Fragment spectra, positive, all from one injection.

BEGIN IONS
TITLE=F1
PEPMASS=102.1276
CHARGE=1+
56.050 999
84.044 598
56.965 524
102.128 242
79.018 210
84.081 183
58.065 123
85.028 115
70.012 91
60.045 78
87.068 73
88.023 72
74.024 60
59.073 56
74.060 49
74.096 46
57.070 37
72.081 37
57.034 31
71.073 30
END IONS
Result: Ion C6H16N+, likely [M+H]+ of C6H15N; structure open. Observed at 0.2 min.

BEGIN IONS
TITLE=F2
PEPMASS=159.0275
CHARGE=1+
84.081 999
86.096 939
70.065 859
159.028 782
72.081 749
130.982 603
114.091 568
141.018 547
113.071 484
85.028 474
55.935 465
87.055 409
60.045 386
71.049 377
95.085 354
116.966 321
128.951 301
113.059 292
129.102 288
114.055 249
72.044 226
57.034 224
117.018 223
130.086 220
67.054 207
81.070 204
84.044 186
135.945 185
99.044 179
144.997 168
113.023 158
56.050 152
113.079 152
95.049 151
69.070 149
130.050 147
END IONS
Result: Mass differences fit H2O to 141.018, C2H2O to 117.018, CH2O2 to 113.023, C2H2O3 to 85.028. Small ions: 141.018 C6H5O4+, 117.018 C4H5O4+, 113.023 C5H5O3+, 99.044 C5H7O2+, 85.028 C4H5O2+, 71.049 C4H7O+, 57.034 C3H5O+. No confident formula. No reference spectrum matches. Observed at 0.4 min.

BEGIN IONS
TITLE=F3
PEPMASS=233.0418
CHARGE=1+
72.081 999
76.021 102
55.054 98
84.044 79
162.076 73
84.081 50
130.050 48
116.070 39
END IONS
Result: Tentative composition C7H14KO6+. This ion alone may not settle the call. Some main peaks are unassigned, so the spectrum may be mixed. Observed at 0.3 min.

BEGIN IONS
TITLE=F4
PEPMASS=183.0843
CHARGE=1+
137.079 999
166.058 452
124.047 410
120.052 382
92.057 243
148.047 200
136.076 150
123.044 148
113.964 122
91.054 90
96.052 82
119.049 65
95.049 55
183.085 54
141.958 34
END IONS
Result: Composition C9H12NO3+; not identified further. What was isolated is the M+1 isotope of that ion. Observed at 0.4 min.

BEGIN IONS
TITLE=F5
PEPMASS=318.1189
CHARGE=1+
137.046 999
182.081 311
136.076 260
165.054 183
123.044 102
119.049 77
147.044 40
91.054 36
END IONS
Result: Tentative formulas, best first: C14H16N5O4+ 0.86; C14H24NO3S2+ 0.14. The first would be C14H15N5O4 as [M+H]+. Under C14H16N5O4+: main product ions: 182.081 C9H12NO3+, 165.054 C9H9O3+, 147.044 C9H7O2+, 137.046 C5H5N4O+, 136.076 C8H10NO+, 123.044 C7H7O2+, 119.049 C8H7O+. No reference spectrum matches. Observed at 0.4 min.

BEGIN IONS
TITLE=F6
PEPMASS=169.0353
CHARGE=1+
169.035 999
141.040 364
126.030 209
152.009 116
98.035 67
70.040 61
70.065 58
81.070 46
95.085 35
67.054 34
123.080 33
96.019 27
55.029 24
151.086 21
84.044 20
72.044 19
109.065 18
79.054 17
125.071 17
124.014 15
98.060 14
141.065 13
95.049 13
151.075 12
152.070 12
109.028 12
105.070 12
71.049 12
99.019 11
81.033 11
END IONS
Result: [M+H]+ of C5H4N4O3, probably Uric acid, O=c1[nH]c(=O)c2[nH]c(O)nc2[nH]1. Confidence 0.81. Observed at 0.3 min.
Annotated peaks: m/z 169.035 precursor | m/z 141.040 C4H5N4O2+ | m/z 126.030 C4H4N3O2+ | m/z 98.035 C3H4N3O+ | m/z 96.019 C3H2N3O+ | m/z 55.029 C2H3N2+
Ranked candidates for C5H4N4O3 [M+H]+: Uric acid, O=c1[nH]c(=O)c2[nH]c(O)nc2[nH]1 (0.81) | 2,4-dihydro-1H-pyrazolo[4,3-d]pyrimidine-3,5,7-trione, O=c1[nH]c(=O)c2[nH][nH]c(=O)c2[nH]1 (0.04) | 3-hydroxy-7,9-dihydropurine-2,8-dione, O=c1[nH]c2cnc(=O)n(O)c2[nH]1 (0.04) | none of these (0.11)

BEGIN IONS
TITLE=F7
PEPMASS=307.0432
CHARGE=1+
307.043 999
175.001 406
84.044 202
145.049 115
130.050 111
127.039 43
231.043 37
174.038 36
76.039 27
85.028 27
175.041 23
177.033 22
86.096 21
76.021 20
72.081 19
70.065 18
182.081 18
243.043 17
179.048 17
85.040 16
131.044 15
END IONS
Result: [M+K]+ of C10H12N4O5, probably Inosine, O=c1nc[nH]c2c1ncn2C1OC(CO)C(O)C1O. This ion alone may not settle the call. Confidence 0.77. Observed at 0.4 min.
Annotated peaks: m/z 307.043 precursor | m/z 182.081 C9H12NO3+ | m/z 175.001 C5H4KN4O+ | m/z 145.049 C6H9O4+ | m/z 130.050 C5H8NO3+ | m/z 85.028 C4H5O2+ | m/z 84.044 C4H6NO+ | m/z 76.039 C2H6NO2+ | m/z 72.081 C4H10N+ | m/z 70.065 C4H8N+

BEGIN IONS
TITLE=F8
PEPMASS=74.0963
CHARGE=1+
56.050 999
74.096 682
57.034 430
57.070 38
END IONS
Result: Tentative composition C4H12N+. Observed at 0.2 min.

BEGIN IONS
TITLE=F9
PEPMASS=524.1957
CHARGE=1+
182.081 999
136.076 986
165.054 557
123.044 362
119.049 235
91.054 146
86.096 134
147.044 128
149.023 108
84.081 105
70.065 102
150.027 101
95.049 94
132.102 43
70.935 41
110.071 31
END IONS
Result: Small ions: 136.076 C8H10NO+, 123.044 C7H7O2+, 95.049 C6H7O+, 91.054 C7H7+, 86.096 C5H12N+, 84.081 C5H10N+, 70.065 C4H8N+. No confident formula. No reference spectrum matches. Observed at 0.4 min.

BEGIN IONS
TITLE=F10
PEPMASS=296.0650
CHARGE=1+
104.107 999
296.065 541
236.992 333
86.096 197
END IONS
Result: [M+K]+ of C8H20NO6P, probably Glycero-3-phosphocholine, C[N+](C)(C)CCOP(=O)([O-])OCC(O)CO. Class: Glycerophospholipids. Confidence 0.87. Observed at 0.2 min.
Annotated peaks: m/z 296.065 precursor | m/z 236.992 C5H11KO6P+ (piece *CCOP(=O)([O-])OCC(O)CO) | m/z 104.107 C5H14NO+ choline | m/z 86.096 C5H12N+
Ranked candidates for C8H20NO6P [M+K]+: Glycero-3-phosphocholine, C[N+](C)(C)CCOP(=O)([O-])OCC(O)CO (0.87) | none of these (0.13)

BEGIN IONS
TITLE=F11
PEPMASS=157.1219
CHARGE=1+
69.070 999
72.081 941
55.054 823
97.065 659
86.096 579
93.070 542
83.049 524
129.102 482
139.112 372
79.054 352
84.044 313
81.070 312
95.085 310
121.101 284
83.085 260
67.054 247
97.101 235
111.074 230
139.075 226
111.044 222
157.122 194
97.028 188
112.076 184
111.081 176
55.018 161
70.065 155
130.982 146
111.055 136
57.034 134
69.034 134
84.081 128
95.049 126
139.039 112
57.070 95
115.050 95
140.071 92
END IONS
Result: Mass differences fit H2O to 139.112, 2 H2O to 121.101, C2H6O to 111.081, C2H4O2 to 97.101. Small ions: 139.112 C9H15O+, 129.102 C6H13N2O+, 112.076 C6H10NO+, 111.081 C7H11O+, 97.101 C7H13+, 97.065 C6H9O+, 95.085 C7H11+, 86.096 C5H12N+, 84.081 C5H10N+, 84.044 C4H6NO+, 83.085 C6H11+, 83.049 C5H7O+, 81.070 C6H9+, 69.070 C5H9+, 69.034 C4H5O+, 67.054 C5H7+, 57.070 C4H9+, 57.034 C3H5O+, 55.054 C4H7+, 55.018 C3H3O+. No confident formula. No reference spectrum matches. Observed at 0.4 min.

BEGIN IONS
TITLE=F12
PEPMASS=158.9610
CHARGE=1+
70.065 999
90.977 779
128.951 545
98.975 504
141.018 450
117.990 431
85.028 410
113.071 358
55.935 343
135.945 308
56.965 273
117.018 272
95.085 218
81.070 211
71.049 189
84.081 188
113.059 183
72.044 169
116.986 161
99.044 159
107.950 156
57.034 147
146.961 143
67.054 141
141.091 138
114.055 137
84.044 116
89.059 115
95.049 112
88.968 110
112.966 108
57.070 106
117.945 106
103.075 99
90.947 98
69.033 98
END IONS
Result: Likely iron adduct ion: FeC3H5NO3+. This scan alone may not settle the call. Confidence 0.95. Observed at 0.2 min.

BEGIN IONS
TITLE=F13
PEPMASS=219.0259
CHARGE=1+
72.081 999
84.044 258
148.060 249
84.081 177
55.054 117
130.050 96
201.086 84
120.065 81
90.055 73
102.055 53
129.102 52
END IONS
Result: Small ions: 130.050 C5H8NO3+, 102.055 C4H8NO2+, 90.055 C3H8NO2+, 84.044 C4H6NO+. No confident formula. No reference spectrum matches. Observed at 0.3 min.

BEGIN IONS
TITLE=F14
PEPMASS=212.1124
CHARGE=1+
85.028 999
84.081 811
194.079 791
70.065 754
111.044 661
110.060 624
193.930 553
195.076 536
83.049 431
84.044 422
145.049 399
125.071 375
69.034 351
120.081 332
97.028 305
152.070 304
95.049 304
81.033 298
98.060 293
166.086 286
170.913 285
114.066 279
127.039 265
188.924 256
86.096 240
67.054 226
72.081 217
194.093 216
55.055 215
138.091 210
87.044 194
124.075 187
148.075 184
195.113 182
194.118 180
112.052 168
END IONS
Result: Tentative formulas, best first: C7H18NO6+ 0.77. Under C7H18NO6+: main product ions: 145.049 C6H9O4+, 127.039 C6H7O3+, 111.044 C6H7O2+, 97.028 C5H5O2+, 95.049 C6H7O+, 87.044 C4H7O2+, 85.028 C4H5O2+, 83.049 C5H7O+, 81.033 C5H5O+, 69.034 C4H5O+, 67.054 C5H7+, 55.055 C4H7+. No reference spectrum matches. Observed at 0.3 min.

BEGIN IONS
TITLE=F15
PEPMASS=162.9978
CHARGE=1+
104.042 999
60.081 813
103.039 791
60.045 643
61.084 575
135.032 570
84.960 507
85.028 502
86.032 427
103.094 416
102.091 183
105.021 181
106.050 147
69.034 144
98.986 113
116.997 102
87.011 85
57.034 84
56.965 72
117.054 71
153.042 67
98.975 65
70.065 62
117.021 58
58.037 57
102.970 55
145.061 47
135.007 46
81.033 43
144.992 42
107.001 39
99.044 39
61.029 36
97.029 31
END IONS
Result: Likely inorganic or metal-containing ion. This scan alone may not settle the call. Confidence 0.78. Observed at 0.2 min.

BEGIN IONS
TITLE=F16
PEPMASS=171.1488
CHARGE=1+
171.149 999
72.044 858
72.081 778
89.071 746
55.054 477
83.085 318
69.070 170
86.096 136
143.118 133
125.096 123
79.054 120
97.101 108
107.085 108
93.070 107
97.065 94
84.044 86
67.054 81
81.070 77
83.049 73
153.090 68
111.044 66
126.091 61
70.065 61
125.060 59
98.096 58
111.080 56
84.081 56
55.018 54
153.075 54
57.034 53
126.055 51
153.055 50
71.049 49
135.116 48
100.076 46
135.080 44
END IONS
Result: Ion C9H19N2O+, likely [M+H]+ of C9H18N2O; structure open. Confidence 0.87. Observed at 0.4 min.
Annotated peaks: m/z 171.149 precursor | m/z 143.118 C7H15N2O+ | m/z 126.091 C7H12NO+ | m/z 125.096 C8H13O+ | m/z 111.080 C7H11O+ | m/z 107.085 C8H11+ | m/z 100.076 C5H10NO+ | m/z 98.096 C6H12N+ | m/z 97.101 C7H13+ | m/z 97.065 C6H9O+ | m/z 93.070 C7H9+ | m/z 89.071 C3H9N2O+ | m/z 86.096 C5H12N+ | m/z 84.081 C5H10N+ | m/z 84.044 C4H6NO+ | m/z 83.085 C6H11+ | m/z 83.049 C5H7O+ | m/z 81.070 C6H9+ | m/z 79.054 C6H7+ | m/z 72.081 C4H10N+ | m/z 72.044 C3H6NO+ | m/z 71.049 C4H7O+ | m/z 70.065 C4H8N+ | m/z 69.070 C5H9+ | m/z 67.054 C5H7+ | m/z 57.034 C3H5O+ | m/z 55.054 C4H7+ | m/z 55.018 C3H3O+
Ranked candidates for C9H18N2O [M+H]+: 3-Cyclohexyl-1,1-dimethylurea, CN(C)C(=O)NC1CCCCC1 (0.15) | [(E)-hex-2-enyl] N,N-dimethylcarbamimidate, CCCC=CCOC(=N)N(C)C (0.04) | none of these (0.81)

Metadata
MS platform: Q Exactive
Sample metadata: run type: pooled QC; method: C8 reverse phase, positive ESI, Q Exactive Plus, ddMS2
Project: Mice GIMap Stomach Positive
